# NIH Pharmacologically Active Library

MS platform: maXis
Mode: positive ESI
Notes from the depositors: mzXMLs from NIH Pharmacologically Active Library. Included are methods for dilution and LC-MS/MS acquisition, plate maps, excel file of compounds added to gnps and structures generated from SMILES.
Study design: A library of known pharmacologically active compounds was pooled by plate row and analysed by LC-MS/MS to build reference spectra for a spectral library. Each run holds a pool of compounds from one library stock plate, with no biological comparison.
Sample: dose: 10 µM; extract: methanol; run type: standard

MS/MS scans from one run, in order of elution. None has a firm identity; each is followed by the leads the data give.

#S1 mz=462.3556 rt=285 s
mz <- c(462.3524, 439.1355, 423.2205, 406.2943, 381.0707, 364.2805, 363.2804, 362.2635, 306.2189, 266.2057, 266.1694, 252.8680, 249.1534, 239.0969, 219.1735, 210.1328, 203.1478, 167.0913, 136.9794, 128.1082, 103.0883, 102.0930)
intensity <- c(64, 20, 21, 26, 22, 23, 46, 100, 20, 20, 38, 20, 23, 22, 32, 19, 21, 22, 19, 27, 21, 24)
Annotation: Tentative composition C28H48NO4+. A better scan would help confirm this. Some main peaks are unassigned, so the spectrum may be mixed.

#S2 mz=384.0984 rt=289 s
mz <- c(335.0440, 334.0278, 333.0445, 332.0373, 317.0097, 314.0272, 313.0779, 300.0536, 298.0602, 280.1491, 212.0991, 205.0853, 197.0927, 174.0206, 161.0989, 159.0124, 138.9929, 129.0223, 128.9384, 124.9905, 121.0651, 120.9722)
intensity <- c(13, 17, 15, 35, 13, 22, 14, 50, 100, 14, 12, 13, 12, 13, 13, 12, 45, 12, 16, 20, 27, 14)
assignment <- c(NA, NA, NA, NA, NA, NA, NA, NA, NA, NA, NA, NA, NA, NA, NA, NA, NA, NA, NA, NA, "C8H9O+", NA)
Annotation: [M+Na]+ of C19H20ClNO4; best candidate, uncertain: bezafibrate, CC(C)(Oc1ccc(CCNC(=O)c2ccc(Cl)cc2)cc1)C(=O)O. Confidence 0.61.
Chance of each structure for C19H20ClNO4 [M+Na]+: bezafibrate, CC(C)(Oc1ccc(CCNC(=O)c2ccc(Cl)cc2)cc1)C(=O)O: 0.61; other: 0.39

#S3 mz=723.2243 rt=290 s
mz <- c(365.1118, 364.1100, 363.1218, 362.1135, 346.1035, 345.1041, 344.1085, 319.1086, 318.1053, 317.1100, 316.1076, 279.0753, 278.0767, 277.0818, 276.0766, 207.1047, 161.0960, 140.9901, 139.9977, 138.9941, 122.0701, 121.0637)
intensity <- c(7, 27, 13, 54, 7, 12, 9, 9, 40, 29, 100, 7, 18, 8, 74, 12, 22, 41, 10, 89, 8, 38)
assignment <- c(NA, NA, NA, NA, NA, NA, NA, NA, "C21H17ClN+", NA, NA, NA, "C11H17ClNO5+", NA, NA, NA, "C11H13O+", NA, NA, "C7H4ClO+", NA, "C8H9O+")
Annotation: Likely bezafibrate, CC(C)(Oc1ccc(CCNC(=O)c2ccc(Cl)cc2)cc1)C(=O)O or a close isomer (C19H20ClNO4, [2M+H]+). Another ion of the same compound would help confirm this. Confidence 0.73.

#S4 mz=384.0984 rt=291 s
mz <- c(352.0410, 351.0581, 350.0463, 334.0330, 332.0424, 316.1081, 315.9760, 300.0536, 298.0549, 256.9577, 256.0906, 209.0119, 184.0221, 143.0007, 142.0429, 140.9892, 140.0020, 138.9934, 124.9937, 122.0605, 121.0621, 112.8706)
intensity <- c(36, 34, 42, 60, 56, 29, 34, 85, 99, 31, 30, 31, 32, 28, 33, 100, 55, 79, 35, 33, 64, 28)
assignment <- c(NA, NA, NA, NA, NA, NA, NA, NA, NA, NA, NA, NA, NA, NA, "C7H9ClN+", NA, NA, NA, NA, "C7H8NO+", "C6H10NaO+", NA)
Annotation: Ion formula C19H20ClNNaO4+; adduct and structure open. Another ion of the same compound would help confirm this. Confidence 0.96.

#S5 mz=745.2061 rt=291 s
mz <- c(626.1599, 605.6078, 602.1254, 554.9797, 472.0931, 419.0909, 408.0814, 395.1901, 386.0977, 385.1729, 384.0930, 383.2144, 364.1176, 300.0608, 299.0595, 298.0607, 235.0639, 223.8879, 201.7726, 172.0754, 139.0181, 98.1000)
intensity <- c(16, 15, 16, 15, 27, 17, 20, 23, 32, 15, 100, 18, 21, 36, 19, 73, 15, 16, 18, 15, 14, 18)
assignment <- c(NA, NA, NA, NA, NA, NA, NA, NA, NA, NA, NA, NA, NA, NA, NA, NA, NA, NA, NA, "C11H10NO+", NA, NA)
Annotation: [2M+Na]+ of C19H20ClNO4; best candidate, uncertain: bezafibrate, CC(C)(Oc1ccc(CCNC(=O)c2ccc(Cl)cc2)cc1)C(=O)O. Another ion of the same compound would help confirm this. Confidence 0.55.

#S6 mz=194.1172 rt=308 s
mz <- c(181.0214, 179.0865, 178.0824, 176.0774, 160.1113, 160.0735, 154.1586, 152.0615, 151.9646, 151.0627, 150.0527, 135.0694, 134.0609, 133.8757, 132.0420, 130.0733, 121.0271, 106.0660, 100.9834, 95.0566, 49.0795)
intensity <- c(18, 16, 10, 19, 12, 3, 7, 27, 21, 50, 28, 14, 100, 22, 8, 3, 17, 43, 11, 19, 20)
assignment <- c(NA, NA, NA, NA, NA, NA, NA, NA, NA, NA, "C8H8NO2+", NA, "C8H8NO+", NA, NA, NA, "C7H5O2+", "C7H8N+", NA, NA, NA)
Annotation: C11H16NO2+; most likely C11H15NO2 as [M+H]+. No structure assigned. Confidence 0.82.
Chance of each structure for C11H15NO2 [M+H]+: Ethyl 4-(dimethylamino)benzoate, CCOC(=O)c1ccc(N(C)C)cc1: 0.38; m-Cumenyl methylcarbamate, CNC(=O)Oc1cccc(C(C)C)c1: 0.10; other: 0.52

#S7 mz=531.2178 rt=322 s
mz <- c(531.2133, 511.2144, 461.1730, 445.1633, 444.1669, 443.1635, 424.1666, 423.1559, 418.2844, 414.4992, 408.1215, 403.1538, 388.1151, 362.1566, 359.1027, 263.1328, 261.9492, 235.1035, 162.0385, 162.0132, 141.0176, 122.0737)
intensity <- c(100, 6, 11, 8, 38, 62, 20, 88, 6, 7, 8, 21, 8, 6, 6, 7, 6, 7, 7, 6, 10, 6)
assignment <- c("precursor", "C27H33FNaO7+", NA, NA, NA, NA, NA, NA, NA, NA, NA, NA, NA, NA, "C18H18F2NaO4+", NA, NA, NA, NA, NA, NA, NA)
Annotation: [M+Na]+ of C27H34F2O7; best candidate, uncertain: difluprednate, CCCC(=O)OC1(C(=O)COC(C)=O)CCC2C3CC(F)C4=CC(=O)C=CC4(C)C3(F)C(O)CC21C. Confidence 0.61.
Chance of each structure for C27H34F2O7 [M+Na]+: difluprednate, CCCC(=O)OC1(C(=O)COC(C)=O)CCC2C3CC(F)C4=CC(=O)C=CC4(C)C3(F)C(O)CC21C: 0.61; CCCC(=O)OC1CC2C3CC(F)C4=CC(=O)C=CC4(C)C3(F)C(O)CC2(C)C1C(=O)COC(C)=O: 0.04; other: 0.35

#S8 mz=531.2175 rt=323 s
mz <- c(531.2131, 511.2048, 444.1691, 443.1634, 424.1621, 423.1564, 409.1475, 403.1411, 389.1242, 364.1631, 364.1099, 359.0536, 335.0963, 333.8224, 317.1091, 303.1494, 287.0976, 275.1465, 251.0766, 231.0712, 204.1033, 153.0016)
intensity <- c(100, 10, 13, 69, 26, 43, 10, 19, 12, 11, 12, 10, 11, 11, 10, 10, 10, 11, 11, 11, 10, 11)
assignment <- c("precursor", "C27H33FNaO7+", NA, NA, NA, NA, NA, NA, NA, NA, NA, "C16H13FNaO7+", "C14H17F2O7+", NA, NA, NA, NA, NA, NA, NA, NA, "C3H5O7+")
Annotation: [M+Na]+ of C27H34F2O7; best candidate, uncertain: difluprednate, CCCC(=O)OC1(C(=O)COC(C)=O)CCC2C3CC(F)C4=CC(=O)C=CC4(C)C3(F)C(O)CC21C. Confidence 0.61.
Chance of each structure for C27H34F2O7 [M+Na]+: difluprednate, CCCC(=O)OC1(C(=O)COC(C)=O)CCC2C3CC(F)C4=CC(=O)C=CC4(C)C3(F)C(O)CC21C: 0.61; other: 0.39

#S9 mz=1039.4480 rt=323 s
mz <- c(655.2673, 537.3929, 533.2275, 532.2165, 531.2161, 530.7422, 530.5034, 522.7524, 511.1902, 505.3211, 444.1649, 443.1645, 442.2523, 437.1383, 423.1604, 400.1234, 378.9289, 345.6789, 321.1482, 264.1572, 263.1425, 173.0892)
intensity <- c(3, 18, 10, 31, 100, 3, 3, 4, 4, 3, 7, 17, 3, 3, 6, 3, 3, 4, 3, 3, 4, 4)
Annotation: Tentative composition C54H68F4NaO14+. Another ion of the same compound would help confirm this. Some main peaks are unassigned, so the spectrum may be mixed.

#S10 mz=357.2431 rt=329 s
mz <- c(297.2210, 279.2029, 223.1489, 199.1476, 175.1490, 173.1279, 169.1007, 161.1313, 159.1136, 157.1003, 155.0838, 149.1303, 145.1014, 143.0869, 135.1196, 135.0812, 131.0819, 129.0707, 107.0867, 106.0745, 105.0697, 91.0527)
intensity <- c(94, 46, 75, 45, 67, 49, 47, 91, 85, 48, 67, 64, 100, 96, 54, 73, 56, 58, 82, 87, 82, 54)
assignment <- c("C21H29O+", NA, "C17H19+", "C15H19+", "C13H19+", NA, "C13H13+", "C12H17+", NA, "C12H13+", "C12H11+", "C11H17+", "C11H13+", "C11H11+", NA, "C9H11O+", NA, "C10H9+", "C8H11+", NA, "C8H9+", "C7H7+")
Annotation: Tentative composition C23H33O3+. Confidence 0.87.
Chance of each structure for C23H32O3 [M+H]+: 16-Dehydropregnenolone acetate, CC(=O)OC1CCC2(C)C(=CCC3C2CCC2(C)C(C(C)=O)=CCC32)C1: 0.14; 20-oxopregna-5,14-dien-3-yl acetate, CC(=O)OC1CCC2(C)C(=CCC3C4=CCC(C(C)=O)C4(C)CCC32)C1: 0.07; CC(=O)OC1CCC2(C)C(=C(C)CC3C4CC=C(C=O)C4(C)CCC32)C1: 0.07; C=C1OCC23CCC4C(CC=C5CC(OC(C)=O)CCC54C)C2CCC13: 0.05; CC(=O)OC1CCC2(C)C(=CCC3C2CCC2(C)C(C)=C(C=O)CC32)C1: 0.05; other: 0.62

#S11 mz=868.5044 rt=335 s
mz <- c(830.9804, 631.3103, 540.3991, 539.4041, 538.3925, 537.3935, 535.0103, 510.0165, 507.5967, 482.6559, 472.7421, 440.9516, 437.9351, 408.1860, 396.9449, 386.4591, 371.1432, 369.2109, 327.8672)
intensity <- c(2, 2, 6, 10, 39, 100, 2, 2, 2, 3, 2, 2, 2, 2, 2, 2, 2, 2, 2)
assignment <- c(NA, NA, NA, "C35H55O4+", NA, NA, NA, NA, NA, NA, NA, NA, NA, NA, NA, NA, NA, NA, NA)
Annotation: Tentative composition C45H74NO15+. Confidence 0.69.

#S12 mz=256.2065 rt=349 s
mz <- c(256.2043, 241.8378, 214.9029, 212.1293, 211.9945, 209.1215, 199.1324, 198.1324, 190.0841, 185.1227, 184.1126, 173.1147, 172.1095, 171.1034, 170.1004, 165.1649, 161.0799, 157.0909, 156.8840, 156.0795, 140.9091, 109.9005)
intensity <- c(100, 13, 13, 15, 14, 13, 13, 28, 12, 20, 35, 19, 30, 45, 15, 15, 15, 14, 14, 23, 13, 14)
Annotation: Tentative composition C18H26N+. Some main peaks are unassigned, so the spectrum may be mixed.

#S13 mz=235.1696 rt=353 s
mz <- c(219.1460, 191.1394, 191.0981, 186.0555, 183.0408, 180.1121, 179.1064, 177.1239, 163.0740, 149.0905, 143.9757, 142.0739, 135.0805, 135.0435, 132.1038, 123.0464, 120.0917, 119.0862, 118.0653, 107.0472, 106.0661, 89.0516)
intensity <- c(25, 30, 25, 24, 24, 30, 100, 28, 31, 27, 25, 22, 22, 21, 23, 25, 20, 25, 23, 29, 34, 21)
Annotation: Tentative composition C15H23O2+. Some main peaks are unassigned, so the spectrum may be mixed.

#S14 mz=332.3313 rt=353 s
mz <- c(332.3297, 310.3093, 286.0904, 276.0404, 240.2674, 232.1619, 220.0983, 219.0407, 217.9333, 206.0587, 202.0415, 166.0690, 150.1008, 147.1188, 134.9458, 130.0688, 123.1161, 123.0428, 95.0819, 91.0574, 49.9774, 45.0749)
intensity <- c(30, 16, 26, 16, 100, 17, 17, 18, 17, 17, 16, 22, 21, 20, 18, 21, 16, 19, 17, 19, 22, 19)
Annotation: [M]+ of C23H42N; a weak lead is Benzyl-dimethyl-tetradecylammonium, CCCCCCCCCCCCCC[N+](C)(C)Cc1ccccc1 or something close to it. Some main peaks are unassigned, so the spectrum may be mixed.

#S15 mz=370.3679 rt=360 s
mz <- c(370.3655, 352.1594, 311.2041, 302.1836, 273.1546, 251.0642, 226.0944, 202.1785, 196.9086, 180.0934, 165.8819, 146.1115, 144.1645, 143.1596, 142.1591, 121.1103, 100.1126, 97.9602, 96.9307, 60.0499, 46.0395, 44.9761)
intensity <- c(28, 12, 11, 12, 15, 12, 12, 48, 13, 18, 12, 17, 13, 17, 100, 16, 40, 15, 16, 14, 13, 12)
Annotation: Tentative composition C23H48NO2+. Some main peaks are unassigned, so the spectrum may be mixed.

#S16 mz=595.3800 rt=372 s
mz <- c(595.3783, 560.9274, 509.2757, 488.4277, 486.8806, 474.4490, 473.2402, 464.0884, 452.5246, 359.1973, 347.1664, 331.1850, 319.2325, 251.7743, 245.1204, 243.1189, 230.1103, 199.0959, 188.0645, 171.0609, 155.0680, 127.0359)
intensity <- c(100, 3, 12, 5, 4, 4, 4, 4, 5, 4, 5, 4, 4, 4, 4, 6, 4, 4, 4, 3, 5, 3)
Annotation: Tentative composition C33H55O9+. A better scan would help confirm this.

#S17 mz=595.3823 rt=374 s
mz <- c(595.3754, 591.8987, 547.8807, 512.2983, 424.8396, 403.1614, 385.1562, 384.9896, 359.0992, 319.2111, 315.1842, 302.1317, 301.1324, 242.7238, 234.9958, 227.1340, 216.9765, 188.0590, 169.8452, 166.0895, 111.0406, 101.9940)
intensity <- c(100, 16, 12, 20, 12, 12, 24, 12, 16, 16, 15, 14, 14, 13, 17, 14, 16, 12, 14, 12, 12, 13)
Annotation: Tentative composition C33H55O9+. A better scan would help confirm this. Some main peaks are unassigned, so the spectrum may be mixed.

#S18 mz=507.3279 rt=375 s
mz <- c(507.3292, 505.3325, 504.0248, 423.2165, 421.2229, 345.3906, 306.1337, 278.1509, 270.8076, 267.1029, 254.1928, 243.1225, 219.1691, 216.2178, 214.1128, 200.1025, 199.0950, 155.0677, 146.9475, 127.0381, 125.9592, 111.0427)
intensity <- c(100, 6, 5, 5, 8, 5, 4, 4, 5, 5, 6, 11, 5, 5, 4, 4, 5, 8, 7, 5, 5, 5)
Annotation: Tentative composition C29H47O7+. A better scan would help confirm this.

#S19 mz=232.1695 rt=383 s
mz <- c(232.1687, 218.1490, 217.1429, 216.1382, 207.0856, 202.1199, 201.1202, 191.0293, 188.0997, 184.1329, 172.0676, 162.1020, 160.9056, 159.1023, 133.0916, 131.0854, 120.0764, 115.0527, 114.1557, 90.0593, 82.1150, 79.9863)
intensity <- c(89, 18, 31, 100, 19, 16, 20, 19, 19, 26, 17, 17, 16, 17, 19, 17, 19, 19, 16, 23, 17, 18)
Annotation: Tentative composition C15H22NO+. A better scan would help confirm this. Some main peaks are unassigned, so the spectrum may be mixed.

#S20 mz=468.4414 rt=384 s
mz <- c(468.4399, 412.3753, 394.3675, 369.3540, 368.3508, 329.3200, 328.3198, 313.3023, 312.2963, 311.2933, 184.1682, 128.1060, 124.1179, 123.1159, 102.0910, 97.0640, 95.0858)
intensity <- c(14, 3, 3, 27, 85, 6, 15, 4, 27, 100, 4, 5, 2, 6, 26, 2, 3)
assignment <- c("precursor", NA, NA, NA, "C23H46NO2+", NA, "C20H42NO2+", NA, NA, "C20H39O2+", NA, "C7H14NO+", NA, "C9H15+", "C5H12NO+", NA, NA)
Annotation: [M+H]+ of C29H57NO3; a weak lead is CCCCCCCCCCCCCCCCCC(=O)OCCN1C(C)(C)CC(O)CC1(C)C or something close to it. Confidence 0.62.
Chance of each structure for C29H57NO3 [M+H]+: CCCCCCCCCCCCCCCCCC(=O)OCCN1C(C)(C)CC(O)CC1(C)C: 0.62; other: 0.38

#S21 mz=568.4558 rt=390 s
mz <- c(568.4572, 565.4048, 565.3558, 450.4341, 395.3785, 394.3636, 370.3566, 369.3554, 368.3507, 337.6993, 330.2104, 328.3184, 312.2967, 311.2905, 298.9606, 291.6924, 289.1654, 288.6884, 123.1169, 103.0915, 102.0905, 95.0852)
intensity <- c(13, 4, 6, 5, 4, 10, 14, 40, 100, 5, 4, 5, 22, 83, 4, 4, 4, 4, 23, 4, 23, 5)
assignment <- c("precursor", NA, NA, "C29H56NO2+", NA, "C25H48NO2+", NA, NA, "C23H46NO2+", NA, NA, "C20H42NO2+", NA, "C20H39O2+", NA, NA, "C14H25O6+", NA, "C9H15+", NA, "C5H12NO+", "C7H11+")
Annotation: C33H62NO6+; most likely C33H61NO6 as [M+H]+. No structure assigned. Confidence 0.82.
Chance of each structure for C33H61NO6 [M+H]+: CCCCCCCCCCCCCCCCCC(=O)OCCN1C(C)(C)CC(OC(=O)CCC(=O)O)CC1(C)C (in silico): 0.21; other: 0.79

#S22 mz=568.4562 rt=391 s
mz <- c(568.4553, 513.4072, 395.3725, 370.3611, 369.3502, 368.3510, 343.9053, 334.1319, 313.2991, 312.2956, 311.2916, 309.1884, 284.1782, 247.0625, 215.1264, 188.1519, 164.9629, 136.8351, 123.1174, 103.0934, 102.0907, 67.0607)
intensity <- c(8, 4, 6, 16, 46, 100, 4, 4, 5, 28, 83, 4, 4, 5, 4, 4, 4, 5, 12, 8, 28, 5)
assignment <- c("precursor", NA, NA, NA, NA, "C23H46NO2+", NA, NA, NA, NA, "C20H39O2+", NA, NA, NA, "C11H19O4+", NA, NA, NA, "C9H15+", NA, "C5H12NO+", NA)
Annotation: C33H62NO6+; most likely C33H61NO6 as [M+H]+. No structure assigned. Confidence 0.82.
Chance of each structure for C33H61NO6 [M+H]+: CCCCCCCCCCCCCCCCCC(=O)OCCN1C(C)(C)CC(OC(=O)CCC(=O)O)CC1(C)C (in silico): 0.21; other: 0.79
